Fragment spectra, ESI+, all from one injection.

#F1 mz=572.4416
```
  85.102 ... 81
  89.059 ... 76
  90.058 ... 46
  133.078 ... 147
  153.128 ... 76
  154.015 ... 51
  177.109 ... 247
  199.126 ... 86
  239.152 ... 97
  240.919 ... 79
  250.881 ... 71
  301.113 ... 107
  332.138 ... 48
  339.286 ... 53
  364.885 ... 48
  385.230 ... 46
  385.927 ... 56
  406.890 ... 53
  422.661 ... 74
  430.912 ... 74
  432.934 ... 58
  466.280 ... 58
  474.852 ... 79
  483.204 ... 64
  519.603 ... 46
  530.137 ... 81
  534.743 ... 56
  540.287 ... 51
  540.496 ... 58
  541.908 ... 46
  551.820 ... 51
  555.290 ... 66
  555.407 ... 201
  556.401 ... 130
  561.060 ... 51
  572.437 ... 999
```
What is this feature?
Small ions: 153.128 C10H17O+, 89.059 C4H9O2+, 85.102 C6H13+. tR 7.0 min.

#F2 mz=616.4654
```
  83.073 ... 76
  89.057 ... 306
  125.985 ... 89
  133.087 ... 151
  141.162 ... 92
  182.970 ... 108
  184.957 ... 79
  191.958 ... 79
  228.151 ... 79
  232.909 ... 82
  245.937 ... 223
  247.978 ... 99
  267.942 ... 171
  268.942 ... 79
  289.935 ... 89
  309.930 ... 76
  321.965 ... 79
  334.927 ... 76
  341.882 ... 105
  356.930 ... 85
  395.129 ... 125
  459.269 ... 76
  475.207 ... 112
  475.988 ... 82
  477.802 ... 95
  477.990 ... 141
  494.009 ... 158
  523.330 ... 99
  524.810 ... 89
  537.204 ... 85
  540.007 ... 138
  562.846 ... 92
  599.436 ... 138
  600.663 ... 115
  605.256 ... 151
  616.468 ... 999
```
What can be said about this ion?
Precursor loses NH3 to 599.436. Small ions: 141.162 C10H21+. tR 7.0 min.

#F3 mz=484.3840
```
  85.098 ... 30
  89.058 ... 178 <C4H9O2+>
  90.061 ... 29
  101.069 ... 22
  137.104 ... 22
  142.169 ... 42
  177.113 ... 40
  185.059 ... 19
  208.057 ... 22
  219.113 ... 21
  229.215 ... 29 <C14H29O2+>
  239.141 ... 39
  255.971 ... 25
  256.256 ... 23
  265.181 ... 20
  273.237 ... 24
  327.198 ... 66 <C14H31O8+>
  328.200 ... 49
  335.279 ... 33 <C18H39O5+>
  336.978 ... 22
  339.289 ... 23 <C21H39O3+>
  340.294 ... 56
  345.037 ... 31
  384.128 ... 19
  417.355 ... 24
  417.997 ... 23
  434.156 ... 21
  442.745 ... 39
  467.241 ... 24
  467.300 ... 40
  467.358 ... 524 <C24H51O8+ (loss of NH3)>
  468.368 ... 142
  468.824 ... 27
  469.363 ... 61
  482.317 ... 22
  484.386 ... 999 <precursor>
```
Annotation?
Ion formula probably C24H54NO8+. The call may need more than this one scan. (p = 0.59). tR 7.0 min.
Possible structures for C24H50O8 [M+NH4]+ (probability): CCCCCCCCCCOCCOCCOCCOCCOCCOCCOCCO 0.16; CCCCCC(CCC)COCCOCCOCCOCCOCCOCCOCCO 0.03; something else 0.81

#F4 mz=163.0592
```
  83.048 ... 87 <C5H7O+ (loss of CH4O4)>
  84.955 ... 31
  85.028 ... 260 <C4H5O2+ (loss of C2H6O3)>
  99.042 ... 312
  100.049 ... 75
  101.020 ... 59
  115.038 ... 45 <C5H7O3+ (loss of CH4O2)>
  116.043 ... 61
  117.053 ... 999 <C5H9O3+ (loss of CH2O2)>
  118.057 ... 51
  127.038 ... 182 <C6H7O3+ (loss of 2 H2O)>
  145.048 ... 132
  163.060 ... 630 <precursor>
```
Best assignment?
The ion is C6H11O5+. This scan alone may not settle the call. (p = 0.93). tR 7.0 min.

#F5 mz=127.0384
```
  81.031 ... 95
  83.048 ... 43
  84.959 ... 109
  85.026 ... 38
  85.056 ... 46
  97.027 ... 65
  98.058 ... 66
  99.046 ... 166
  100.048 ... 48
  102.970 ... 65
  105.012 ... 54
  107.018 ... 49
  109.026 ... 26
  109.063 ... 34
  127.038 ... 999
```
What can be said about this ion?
Ion formula probably C6H7O3+. tR 7.0 min.

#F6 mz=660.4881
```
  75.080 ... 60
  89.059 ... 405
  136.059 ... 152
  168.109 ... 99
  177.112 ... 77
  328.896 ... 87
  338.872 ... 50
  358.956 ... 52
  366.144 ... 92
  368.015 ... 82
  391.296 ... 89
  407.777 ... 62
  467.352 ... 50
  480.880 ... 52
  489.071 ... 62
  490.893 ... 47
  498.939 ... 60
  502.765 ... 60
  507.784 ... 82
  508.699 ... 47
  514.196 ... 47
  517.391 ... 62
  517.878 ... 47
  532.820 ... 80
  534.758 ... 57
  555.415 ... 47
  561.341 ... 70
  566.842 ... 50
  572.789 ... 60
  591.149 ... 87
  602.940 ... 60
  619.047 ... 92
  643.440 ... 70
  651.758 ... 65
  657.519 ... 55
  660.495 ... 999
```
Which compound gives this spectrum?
Small ions: 89.059 C4H9O2+, 75.080 C4H11O+. tR 7.0 min.

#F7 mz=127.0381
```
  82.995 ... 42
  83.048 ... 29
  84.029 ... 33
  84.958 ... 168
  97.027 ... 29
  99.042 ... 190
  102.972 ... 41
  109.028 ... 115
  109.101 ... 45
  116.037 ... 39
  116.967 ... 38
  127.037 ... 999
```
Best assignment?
Precursor loses H2O to 109.028, CH2O to 97.027, CO2 to 83.048. tR 7.0 min.

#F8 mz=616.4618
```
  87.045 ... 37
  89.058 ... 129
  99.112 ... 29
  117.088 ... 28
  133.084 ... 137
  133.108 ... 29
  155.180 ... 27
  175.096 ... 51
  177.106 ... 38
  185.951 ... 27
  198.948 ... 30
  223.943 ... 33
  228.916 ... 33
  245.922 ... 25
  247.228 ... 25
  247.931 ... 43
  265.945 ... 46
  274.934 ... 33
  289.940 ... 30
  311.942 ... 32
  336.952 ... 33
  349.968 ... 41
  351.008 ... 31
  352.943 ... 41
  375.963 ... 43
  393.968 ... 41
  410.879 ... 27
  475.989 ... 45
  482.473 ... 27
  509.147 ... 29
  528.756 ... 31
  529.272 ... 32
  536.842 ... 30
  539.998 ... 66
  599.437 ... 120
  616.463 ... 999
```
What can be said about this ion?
Ion formula probably C30H66NO11+. tR 7.1 min.

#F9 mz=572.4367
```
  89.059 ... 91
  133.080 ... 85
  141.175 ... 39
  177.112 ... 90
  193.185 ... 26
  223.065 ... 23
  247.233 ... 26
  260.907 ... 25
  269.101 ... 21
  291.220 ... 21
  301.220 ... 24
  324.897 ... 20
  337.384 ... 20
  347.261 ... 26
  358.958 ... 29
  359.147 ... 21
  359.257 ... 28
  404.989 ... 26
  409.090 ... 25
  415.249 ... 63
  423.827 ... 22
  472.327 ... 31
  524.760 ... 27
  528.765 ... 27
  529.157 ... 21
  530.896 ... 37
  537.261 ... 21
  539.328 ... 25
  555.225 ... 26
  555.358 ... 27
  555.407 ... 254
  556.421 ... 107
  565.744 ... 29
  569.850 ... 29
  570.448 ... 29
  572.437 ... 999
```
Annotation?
Precursor loses NH3 to 555.407. Small ions: 89.059 C4H9O2+. Ranked ion formulas (unconfirmed): C34H58N3O4+ 0.25. tR 7.1 min.

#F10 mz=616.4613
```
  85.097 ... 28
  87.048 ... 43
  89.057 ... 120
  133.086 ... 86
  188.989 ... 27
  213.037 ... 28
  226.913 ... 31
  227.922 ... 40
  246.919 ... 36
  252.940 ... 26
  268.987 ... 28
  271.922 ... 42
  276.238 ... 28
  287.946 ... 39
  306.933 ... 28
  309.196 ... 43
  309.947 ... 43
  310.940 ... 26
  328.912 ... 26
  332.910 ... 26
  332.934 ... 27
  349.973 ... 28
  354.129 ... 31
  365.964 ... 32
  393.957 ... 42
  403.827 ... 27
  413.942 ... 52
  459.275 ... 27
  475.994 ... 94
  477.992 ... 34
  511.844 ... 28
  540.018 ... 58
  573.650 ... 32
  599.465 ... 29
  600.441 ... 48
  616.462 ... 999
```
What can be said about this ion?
Ion formula probably C30H66NO11+. tR 7.1 min.

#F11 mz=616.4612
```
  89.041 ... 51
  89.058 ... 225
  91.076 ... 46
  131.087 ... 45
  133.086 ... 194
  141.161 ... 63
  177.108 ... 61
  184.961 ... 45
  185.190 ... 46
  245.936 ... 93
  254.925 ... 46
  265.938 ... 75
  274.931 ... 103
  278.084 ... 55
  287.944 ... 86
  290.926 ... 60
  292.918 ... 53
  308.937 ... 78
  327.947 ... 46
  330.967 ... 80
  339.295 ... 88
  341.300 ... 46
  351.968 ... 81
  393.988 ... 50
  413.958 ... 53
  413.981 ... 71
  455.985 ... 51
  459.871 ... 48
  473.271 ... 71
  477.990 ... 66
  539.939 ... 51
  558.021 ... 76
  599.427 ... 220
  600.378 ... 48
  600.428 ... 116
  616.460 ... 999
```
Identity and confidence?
Ion formula probably C30H66NO11+. tR 7.1 min.

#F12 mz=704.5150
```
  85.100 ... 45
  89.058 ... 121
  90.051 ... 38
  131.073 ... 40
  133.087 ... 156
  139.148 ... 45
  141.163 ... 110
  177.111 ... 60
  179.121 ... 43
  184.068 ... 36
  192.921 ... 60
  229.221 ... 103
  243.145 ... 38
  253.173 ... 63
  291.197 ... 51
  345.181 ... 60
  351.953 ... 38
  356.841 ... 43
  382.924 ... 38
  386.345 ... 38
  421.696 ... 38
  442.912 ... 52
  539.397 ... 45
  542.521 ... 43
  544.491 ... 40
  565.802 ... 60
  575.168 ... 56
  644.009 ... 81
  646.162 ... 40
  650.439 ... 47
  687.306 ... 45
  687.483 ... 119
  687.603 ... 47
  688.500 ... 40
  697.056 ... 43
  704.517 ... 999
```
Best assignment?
Ion formula probably C34H74NO13+. tR 7.1 min.

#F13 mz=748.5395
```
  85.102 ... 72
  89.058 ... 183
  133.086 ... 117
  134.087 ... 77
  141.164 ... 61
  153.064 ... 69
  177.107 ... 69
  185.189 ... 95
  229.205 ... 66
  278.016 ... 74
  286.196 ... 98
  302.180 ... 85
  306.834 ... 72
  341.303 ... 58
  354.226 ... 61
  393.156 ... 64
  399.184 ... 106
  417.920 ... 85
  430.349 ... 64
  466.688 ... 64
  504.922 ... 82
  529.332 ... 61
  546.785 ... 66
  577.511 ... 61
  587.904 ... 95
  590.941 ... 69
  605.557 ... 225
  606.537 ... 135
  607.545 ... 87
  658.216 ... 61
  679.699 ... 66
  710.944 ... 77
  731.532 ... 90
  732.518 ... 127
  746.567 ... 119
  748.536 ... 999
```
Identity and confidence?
Small ions: 141.164 C10H21+, 85.102 C6H13+. tR 7.1 min.

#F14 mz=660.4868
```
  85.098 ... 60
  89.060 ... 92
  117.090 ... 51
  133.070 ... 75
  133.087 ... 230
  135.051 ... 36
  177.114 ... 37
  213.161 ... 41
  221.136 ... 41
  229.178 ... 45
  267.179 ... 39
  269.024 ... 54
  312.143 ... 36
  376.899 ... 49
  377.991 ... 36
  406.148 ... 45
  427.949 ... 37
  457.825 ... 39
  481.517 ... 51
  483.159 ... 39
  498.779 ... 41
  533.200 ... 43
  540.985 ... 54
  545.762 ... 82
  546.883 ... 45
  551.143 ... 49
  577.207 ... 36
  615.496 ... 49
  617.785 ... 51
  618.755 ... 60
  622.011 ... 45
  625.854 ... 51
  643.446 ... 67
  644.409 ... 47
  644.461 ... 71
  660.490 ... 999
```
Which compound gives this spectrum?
Ion formula probably C32H70NO12+. tR 7.1 min.

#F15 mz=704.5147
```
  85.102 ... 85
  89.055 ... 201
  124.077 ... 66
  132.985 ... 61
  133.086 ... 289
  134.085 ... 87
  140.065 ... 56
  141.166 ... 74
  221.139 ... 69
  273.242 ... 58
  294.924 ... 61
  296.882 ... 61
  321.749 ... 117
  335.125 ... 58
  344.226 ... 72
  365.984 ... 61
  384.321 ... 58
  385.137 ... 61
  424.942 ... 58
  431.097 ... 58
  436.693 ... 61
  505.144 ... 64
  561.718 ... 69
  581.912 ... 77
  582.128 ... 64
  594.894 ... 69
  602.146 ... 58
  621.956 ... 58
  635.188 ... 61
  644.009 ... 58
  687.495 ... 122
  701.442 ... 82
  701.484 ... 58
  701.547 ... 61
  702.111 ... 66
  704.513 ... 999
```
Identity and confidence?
Ion formula probably C34H74NO13+. tR 7.1 min.

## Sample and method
Organism: Homo sapiens
Mass spectrometer: maXis
Run details: a blank or control run
Study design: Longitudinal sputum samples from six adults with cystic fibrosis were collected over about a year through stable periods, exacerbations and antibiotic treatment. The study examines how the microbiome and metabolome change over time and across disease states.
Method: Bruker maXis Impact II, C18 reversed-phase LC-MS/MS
Extract: ethyl acetate and methanol
Clinical group: cystic fibrosis
Material: sputum
Data set: Longitudinal CF Sputum Samples
